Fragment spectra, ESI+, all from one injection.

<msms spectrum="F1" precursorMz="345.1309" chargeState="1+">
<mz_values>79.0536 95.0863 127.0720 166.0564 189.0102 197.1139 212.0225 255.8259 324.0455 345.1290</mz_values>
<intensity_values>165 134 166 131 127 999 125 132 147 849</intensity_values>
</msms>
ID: Ion formula probably C17H22NaO6+.
Annotated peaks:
- 79.0536 = C6H7+
- 95.0863 = C7H11+
- 127.0720 = C5H12NaO2+
- 197.1139 = C9H18NaO3+
- 345.1290 = C17H22NaO6+ (precursor)
Structure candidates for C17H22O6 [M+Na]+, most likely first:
- mono(6-carboxy-2-methylheptyl) phthalate, CC(CCCC(C)C(=O)O)COC(=O)c1ccccc1C(=O)O (0.14)
- 2-(7-carboxy-4-methylheptoxy)carbonylbenzoic acid, CC(CCCOC(=O)c1ccccc1C(=O)O)CCCC(=O)O (0.12)
- Mono-carboxy isooctyl phthalate, CC(CCCCCCC(=O)O)OC(=O)c1ccccc1C(=O)O (0.07)
- other (0.67)

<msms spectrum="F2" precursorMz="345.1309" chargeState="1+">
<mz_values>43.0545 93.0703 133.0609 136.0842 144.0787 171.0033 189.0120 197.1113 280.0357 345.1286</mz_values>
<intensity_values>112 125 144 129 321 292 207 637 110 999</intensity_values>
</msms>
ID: Ion formula probably C17H22NaO6+.

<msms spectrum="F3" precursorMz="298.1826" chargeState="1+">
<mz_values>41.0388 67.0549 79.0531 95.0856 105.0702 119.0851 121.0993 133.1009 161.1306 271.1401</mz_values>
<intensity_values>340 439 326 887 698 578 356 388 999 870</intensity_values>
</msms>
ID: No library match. No confident formula. Low-mass fragments fit 133.1009 C10H13+, 119.0851 C9H11+, 105.0702 C8H9+, 95.0856 C7H11+, 67.0549 C5H7+, 41.0388 C3H5+.

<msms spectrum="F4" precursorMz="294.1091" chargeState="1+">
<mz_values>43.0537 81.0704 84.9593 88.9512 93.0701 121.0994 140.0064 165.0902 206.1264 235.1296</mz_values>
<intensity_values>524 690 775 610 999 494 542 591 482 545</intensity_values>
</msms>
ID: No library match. No confident formula. Low-mass fragments fit 93.0701 C7H9+, 81.0704 C6H9+, 43.0537 C3H7+.

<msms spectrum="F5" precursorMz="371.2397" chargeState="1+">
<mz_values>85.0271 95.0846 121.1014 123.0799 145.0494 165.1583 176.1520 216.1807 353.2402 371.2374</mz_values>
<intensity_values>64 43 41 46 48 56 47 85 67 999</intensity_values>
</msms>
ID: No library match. No confident formula. Low-mass fragments fit 121.1014 C9H13+.

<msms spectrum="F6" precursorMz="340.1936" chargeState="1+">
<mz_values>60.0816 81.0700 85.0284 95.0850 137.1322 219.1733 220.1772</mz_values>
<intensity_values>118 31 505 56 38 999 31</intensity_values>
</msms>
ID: Likely formula C18H29NO3S ([M+H]+, ion C18H30NO3S+).
Annotated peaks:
- 60.0816 = C3H10N+
- 85.0284 = C4H5O2+
- 95.0850 = C7H11+
- 219.1733 = C15H23O+
Structure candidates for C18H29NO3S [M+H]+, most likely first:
- CC(C)(C)c1cc(CNC(CS)C(=O)O)cc(C(C)(C)C)c1O (in silico) (0.09)
- CC(C)(C)c1cc(CSCC(N)C(=O)O)cc(C(C)(C)C)c1O (in silico) (0.07)
- other (0.84)

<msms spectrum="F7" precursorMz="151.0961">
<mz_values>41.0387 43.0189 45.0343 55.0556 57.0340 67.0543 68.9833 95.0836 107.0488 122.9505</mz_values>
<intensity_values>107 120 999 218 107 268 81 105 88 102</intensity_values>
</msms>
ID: Likely formula C6H14O4 ([M+H]+, ion C6H15O4+).
Annotated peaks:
- 41.0387 = C3H5+
- 43.0189 = C2H3O+
- 45.0343 = C2H5O+
- 57.0340 = C3H5O+ loss of C3H10O3
- 67.0543 = C5H7+ loss of CH8O4

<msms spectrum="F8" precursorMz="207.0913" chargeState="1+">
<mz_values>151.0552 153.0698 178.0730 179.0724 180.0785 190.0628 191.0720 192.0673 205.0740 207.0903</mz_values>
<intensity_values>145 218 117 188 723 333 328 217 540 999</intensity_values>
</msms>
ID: Likely formula C14H10N2 ([M+H]+, ion C14H11N2+).

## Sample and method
Organism or sample type: Homo sapiens
Instrument: 6545 Q-TOF LC/MS
Project: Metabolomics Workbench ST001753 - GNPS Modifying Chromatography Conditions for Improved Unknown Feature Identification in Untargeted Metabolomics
Tags: GNPS
MassIVE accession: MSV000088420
